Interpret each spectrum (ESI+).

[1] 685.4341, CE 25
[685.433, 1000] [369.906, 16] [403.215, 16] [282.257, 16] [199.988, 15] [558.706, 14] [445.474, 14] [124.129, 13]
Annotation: Composition C42H63NaO4P+; not identified further. This ion alone may not settle the call. tR 20.0 min.

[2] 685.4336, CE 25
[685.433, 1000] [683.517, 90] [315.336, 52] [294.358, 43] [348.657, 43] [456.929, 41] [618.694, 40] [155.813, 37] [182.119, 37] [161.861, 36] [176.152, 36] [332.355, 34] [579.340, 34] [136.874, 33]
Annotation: Composition C42H63NaO4P+; not identified further. This ion alone may not settle the call. tR 20.5 min.

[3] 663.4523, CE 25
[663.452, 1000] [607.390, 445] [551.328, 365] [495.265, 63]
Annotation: Likely Tris(2,4-di-tert-butylphenyl)phosphate, CC(C)(C)c1ccc(OP(=O)(Oc2ccc(C(C)(C)C)cc2C(C)(C)C)Oc2ccc(C(C)(C)C)cc2C(C)(C)C)c(C(C)(C)C)c1 (C42H63O4P, [M+H]+). tR 20.4 min.

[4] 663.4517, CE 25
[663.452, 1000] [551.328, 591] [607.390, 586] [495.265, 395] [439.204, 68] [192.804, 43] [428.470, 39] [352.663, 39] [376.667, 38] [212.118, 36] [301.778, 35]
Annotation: Composition C42H64O4P+; not identified further. tR 20.8 min.

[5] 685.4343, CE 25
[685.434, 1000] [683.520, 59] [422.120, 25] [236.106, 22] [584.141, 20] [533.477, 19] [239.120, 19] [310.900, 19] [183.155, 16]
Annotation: Composition C42H63NaO4P+; not identified further. This ion alone may not settle the call. tR 20.4 min.

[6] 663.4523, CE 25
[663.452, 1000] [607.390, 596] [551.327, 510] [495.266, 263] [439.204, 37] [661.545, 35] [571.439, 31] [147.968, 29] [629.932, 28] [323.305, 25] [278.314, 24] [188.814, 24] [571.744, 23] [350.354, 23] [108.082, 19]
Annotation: Likely Tris(2,4-di-tert-butylphenyl)phosphate, CC(C)(C)c1ccc(OP(=O)(Oc2ccc(C(C)(C)C)cc2C(C)(C)C)Oc2ccc(C(C)(C)C)cc2C(C)(C)C)c(C(C)(C)C)c1 (C42H63O4P, [M+H]+). tR 20.8 min.

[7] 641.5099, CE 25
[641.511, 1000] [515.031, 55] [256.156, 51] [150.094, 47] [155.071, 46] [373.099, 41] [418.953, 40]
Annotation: Tentative composition C39H70NaO5+. This scan alone may not settle the call. tR 20.6 min.

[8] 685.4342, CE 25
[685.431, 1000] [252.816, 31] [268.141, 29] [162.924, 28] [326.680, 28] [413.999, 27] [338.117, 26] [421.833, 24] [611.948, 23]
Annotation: Composition C42H63NaO4P+; not identified further. This ion alone may not settle the call. tR 20.1 min.

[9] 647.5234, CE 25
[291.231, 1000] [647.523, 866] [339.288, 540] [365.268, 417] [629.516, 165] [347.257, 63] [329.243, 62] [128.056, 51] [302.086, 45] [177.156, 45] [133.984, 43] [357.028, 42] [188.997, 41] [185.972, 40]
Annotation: Tentative composition C40H71O6+. tR 20.2 min.
Fragment ions: 291.231: C19H31O2+; 339.288: C21H39O3+; 347.257: C22H35O3+; 647.523: precursor

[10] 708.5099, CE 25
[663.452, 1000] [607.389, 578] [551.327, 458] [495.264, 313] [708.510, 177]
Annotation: Formula candidates: C44H71NO4P+, score 0.37. tR 20.0 min.

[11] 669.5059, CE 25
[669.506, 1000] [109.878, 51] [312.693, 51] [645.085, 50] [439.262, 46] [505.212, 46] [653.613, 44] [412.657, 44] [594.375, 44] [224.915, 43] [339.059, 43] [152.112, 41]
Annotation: Tentative composition C40H70NaO6+. This ion alone may not settle the call. tR 20.3 min.

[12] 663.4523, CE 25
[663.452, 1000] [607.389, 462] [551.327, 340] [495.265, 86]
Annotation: Likely Tris(2,4-di-tert-butylphenyl)phosphate, CC(C)(C)c1ccc(OP(=O)(Oc2ccc(C(C)(C)C)cc2C(C)(C)C)Oc2ccc(C(C)(C)C)cc2C(C)(C)C)c(C(C)(C)C)c1 (C42H63O4P, [M+H]+). Likely class: Organic phosphoric acids and derivatives. Estimated probability 0.77. tR 20.5 min.
Fragment ions: 495.265: C30H40O4P+; 551.327: C34H48O4P+; 607.389: C38H56O4P+; 663.452: precursor
Possible structures for C42H63O4P [M+H]+ (probability): Tris(2,4-di-tert-butylphenyl)phosphate, CC(C)(C)c1ccc(OP(=O)(Oc2ccc(C(C)(C)C)cc2C(C)(C)C)Oc2ccc(C(C)(C)C)cc2C(C)(C)C)c(C(C)(C)C)c1 (0.77); other (0.23)

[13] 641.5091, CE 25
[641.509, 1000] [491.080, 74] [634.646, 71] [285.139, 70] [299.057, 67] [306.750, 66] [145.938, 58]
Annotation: Tentative composition C39H70NaO5+. This scan alone may not settle the call. tR 20.7 min.

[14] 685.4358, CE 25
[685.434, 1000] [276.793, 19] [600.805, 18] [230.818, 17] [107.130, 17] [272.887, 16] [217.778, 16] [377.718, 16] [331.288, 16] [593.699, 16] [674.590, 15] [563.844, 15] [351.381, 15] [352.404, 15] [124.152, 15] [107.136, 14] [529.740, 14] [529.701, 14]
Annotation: Tentative composition C42H63NaO4P+. This ion alone may not settle the call. tR 20.3 min.

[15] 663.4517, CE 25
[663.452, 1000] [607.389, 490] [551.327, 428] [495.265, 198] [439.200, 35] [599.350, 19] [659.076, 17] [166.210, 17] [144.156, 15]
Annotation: Likely Tris(2,4-di-tert-butylphenyl)phosphate, CC(C)(C)c1ccc(OP(=O)(Oc2ccc(C(C)(C)C)cc2C(C)(C)C)Oc2ccc(C(C)(C)C)cc2C(C)(C)C)c(C(C)(C)C)c1 (C42H63O4P, [M+H]+). Likely class: Organic phosphoric acids and derivatives. Estimated probability 0.76. tR 20.7 min.
Fragment ions: 495.265: C30H40O4P+; 551.327: C34H48O4P+; 607.389: C38H56O4P+; 663.452: precursor
Possible structures for C42H63O4P [M+H]+ (probability): Tris(2,4-di-tert-butylphenyl)phosphate, CC(C)(C)c1ccc(OP(=O)(Oc2ccc(C(C)(C)C)cc2C(C)(C)C)Oc2ccc(C(C)(C)C)cc2C(C)(C)C)c(C(C)(C)C)c1 (0.76); other (0.24)

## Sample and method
Species: Hevea collina
Mass spectrometer: Thermo LTQ XL
Material: latex
Method: positive mode, reversed phase C18
This injection: species: H. collina; sample source: Latex
Study: Comprehensive lipidomic analysis of six Hevea species and varieties related to latex biosynthesis
